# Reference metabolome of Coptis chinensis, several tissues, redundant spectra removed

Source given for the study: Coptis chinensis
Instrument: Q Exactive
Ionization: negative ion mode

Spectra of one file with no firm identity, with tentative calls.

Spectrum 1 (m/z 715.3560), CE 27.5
59.0139 33 C2H3O2-
71.0138 24 C3H3O2-
73.0295 8 C3H5O2-
83.0138 1
85.0294 8 C4H5O2-
87.0087 2
89.0244 35 C3H5O3-
99.0087 1
101.0244 32 C4H5O3-
113.0245 19 C5H5O3-
119.0348 13 C4H7O4-
131.0349 4
143.0353 1
161.0457 9 C6H9O5-
179.0560 5 C6H11O6-
221.0669 7 C8H13O7-
655.3347 100 C33H51O13- (C2H4O2 lost)
715.3593 3 precursor
Annotation?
Ion C35H55O15-, likely [M+CH3COO]- of C33H52O13; structure open. (p = 0.77)

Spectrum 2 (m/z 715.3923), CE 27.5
59.0138 20 C2H3O2-
61.9882 5
89.0245 3
101.0246 9 C4H5O3-
113.0246 4 C5H5O3-
129.0927 4 C7H13O2-
161.0454 4 C6H9O5-
171.1023 3
181.1233 9 C11H17O2-
183.1387 3
197.1186 16 C11H17O3-
199.1342 12 C11H19O3-
211.1341 31 C12H19O3-
263.1138 58 C11H19O7-
293.2136 27 C18H29O3-
311.2231 100 C18H31O4-
409.2607 23 C23H37O6-
459.4444 3
Annotation?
Ion formula probably C36H59O14-. (p = 0.54)

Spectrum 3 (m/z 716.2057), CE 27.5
119.0502 31 C8H7O-
155.0348 3
163.0401 100 C9H7O3-
173.0457 3
191.0563 10 C7H11O6-
337.0934 43
Annotation?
Ion formula probably C41H35NO9P-. (p = 0.52)

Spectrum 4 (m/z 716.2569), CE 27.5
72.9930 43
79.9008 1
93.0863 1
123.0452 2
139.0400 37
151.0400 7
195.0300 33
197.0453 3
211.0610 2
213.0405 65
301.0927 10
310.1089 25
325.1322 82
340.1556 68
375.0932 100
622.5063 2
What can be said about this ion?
Formula candidates: C35H42NO15- 0.69. Top candidate: [M-H]- of C35H43NO15. Assuming C35H42NO15-: peaks explained: 375.0932 C15H19O11-, 340.1556 C20H22NO4-, 310.1089 C18H16NO4-, 301.0927 C13H17O8-, 213.0405 C9H9O6-, 195.0300 C9H7O5-, 151.0400 C8H7O3-, 139.0400 C7H7O3-, 72.9930 C2HO3-.

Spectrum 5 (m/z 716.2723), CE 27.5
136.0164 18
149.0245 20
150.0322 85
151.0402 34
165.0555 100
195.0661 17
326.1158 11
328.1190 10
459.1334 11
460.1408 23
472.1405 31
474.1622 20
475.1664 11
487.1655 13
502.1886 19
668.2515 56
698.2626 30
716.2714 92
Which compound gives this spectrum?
Mass differences fit H2O to 698.2626. Formula candidates: C39H42NO12- 0.56. Top candidate: [M-H]- of C39H43NO12. Assuming C39H42NO12-: assigned ions: 698.2626 C39H40NO11-, 668.2515 C38H38NO10-, 502.1886 C29H28NO7-, 474.1622 C20H28NO12-, 472.1405 C27H22NO7-, 460.1408 C26H22NO7-, 328.1190 C18H18NO5-, 195.0661 C10H11O4-, 165.0555 C9H9O3-, 151.0402 C8H7O3-, 149.0245 C8H5O3-.

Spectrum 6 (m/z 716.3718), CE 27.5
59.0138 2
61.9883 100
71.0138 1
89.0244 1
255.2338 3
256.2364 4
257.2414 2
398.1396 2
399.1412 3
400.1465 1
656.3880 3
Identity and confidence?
Formula candidates: C42H55NO7P- 0.24.

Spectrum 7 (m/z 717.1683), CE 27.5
59.0138 1
81.0346 3
83.0502 1
93.0345 3
109.0291 1
111.0451 39 C6H7O2-
127.0401 100 C6H7O3-
137.0245 6 C7H5O3-
155.0350 77 C7H7O4-
163.0399 6 C9H7O3-
173.0451 5 C7H9O5-
179.0350 3
191.0564 1
199.0250 60 C8H7O6-
217.0356 1
353.0874 4
363.0729 39 C17H15O9-
363.1159 1
Identity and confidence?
Ion C33H33O18-, likely [M-H]- of C33H34O18; structure open. (p = 0.85)

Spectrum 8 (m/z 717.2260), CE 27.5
59.0138 6 C2H3O2-
72.9931 100 C2HO3-
101.0242 2
115.0400 2
123.0451 28 C7H7O2-
135.0454 35 C8H7O2-
151.0396 2
165.0550 3
179.0352 97 C9H7O4-
197.0457 98 C9H9O5-
239.9631 2
341.0859 2
457.1350 6 C20H25O12-
511.9284 2
555.2264 2
619.0900 3
619.1879 58 C26H35O17- (C5H6O2 lost)
717.2252 75 precursor
What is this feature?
Ion C31H41O19-, likely [M-H]- of C31H42O19; structure open. (p = 0.86)

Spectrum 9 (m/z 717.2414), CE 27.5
59.0138 2
67.0189 5 C4H3O-
111.0087 100 C5H3O3-
What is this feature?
Ion formula probably C35H41O16-. (p = 0.52).
Candidates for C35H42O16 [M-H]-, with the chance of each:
  Celangulin II, CC(=O)OC1CC(C)(O)C23OC(C)(C)C(C(OC(=O)c4ccoc4)C(OC(=O)c4ccoc4)C2(COC(=O)C(C)C)C1OC(C)=O)C3OC(C)=O (28%)
  other (72%)

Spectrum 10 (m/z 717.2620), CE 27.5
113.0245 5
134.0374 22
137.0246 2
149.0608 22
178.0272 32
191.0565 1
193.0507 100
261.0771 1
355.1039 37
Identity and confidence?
Formula candidates: C32H45O18- 0.85. Top candidate: [M-H]- of C32H46O18. Assuming C32H45O18-: fragment formulas: 355.1039 C16H19O9-, 193.0507 C10H9O4-, 149.0608 C9H9O2-, 113.0245 C5H5O3-.

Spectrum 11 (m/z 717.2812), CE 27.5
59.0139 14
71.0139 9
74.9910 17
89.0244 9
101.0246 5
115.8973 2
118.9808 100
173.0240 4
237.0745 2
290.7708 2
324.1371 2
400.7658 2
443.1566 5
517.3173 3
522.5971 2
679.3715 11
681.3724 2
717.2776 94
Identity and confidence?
Small ions: 89.0244 C3H5O3-, 71.0139 C3H3O2-, 59.0139 C2H3O2-. Formula candidates: C34H45N4O11S- 0.10.

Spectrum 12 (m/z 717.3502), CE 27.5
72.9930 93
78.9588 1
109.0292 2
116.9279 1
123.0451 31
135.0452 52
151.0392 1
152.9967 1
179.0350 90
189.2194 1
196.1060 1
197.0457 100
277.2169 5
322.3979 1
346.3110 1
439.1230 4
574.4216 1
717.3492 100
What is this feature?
Formula candidates: C38H53O13- 0.73. Top candidate: [M-H]- of C38H54O13. Assuming C38H53O13-: peaks explained: 439.1230 C20H23O11-, 277.2169 C18H29O2-, 197.0457 C9H9O5-, 179.0350 C9H7O4-, 135.0452 C8H7O2-, 123.0451 C7H7O2-, 72.9930 C2HO3-.

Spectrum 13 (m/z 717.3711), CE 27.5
59.0138 100 C2H3O2-
71.0138 28 C3H3O2-
73.0294 11 C3H5O2-
83.0139 6 C4H3O2-
85.0295 14 C4H5O2-
99.0088 3
101.0243 28 C4H5O3-
113.0244 19 C5H5O3-
120.0124 8
159.0295 3
161.0457 9 C6H9O5-
164.0482 6
270.0895 3
333.2435 3
495.2975 26 C27H43O8-
567.3174 11 C30H47O10-
657.3502 57 C33H53O13- (C2H4O2 lost)
717.3726 68 precursor
Identity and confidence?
Ion C35H57O15-, likely [M+CH3COO]- of C33H54O13; structure open. (p = 0.75)

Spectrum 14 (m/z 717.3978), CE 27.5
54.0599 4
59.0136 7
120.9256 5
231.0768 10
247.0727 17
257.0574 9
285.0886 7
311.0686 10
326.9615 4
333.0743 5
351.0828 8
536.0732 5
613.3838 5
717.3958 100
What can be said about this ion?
Small ions: 59.0136 C2H3O2-. Formula candidates: C38H57N2O11- 0.09.

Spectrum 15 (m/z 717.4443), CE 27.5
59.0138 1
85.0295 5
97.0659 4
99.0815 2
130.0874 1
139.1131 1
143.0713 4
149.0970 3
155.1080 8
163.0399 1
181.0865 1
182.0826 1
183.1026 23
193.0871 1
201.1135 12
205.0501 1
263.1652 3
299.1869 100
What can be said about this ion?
Formula candidates: C37H65O13- 0.76; C38H61N4O9- 0.13. Top candidate: [M+CH3COO]- of C35H62O11. Assuming C37H65O13-: assigned ions: 299.1869 C16H27O5-, 201.1135 C10H17O4-, 183.1026 C10H15O3-, 155.1080 C9H15O2-, 97.0659 C6H9O-, 85.0295 C4H5O2-.
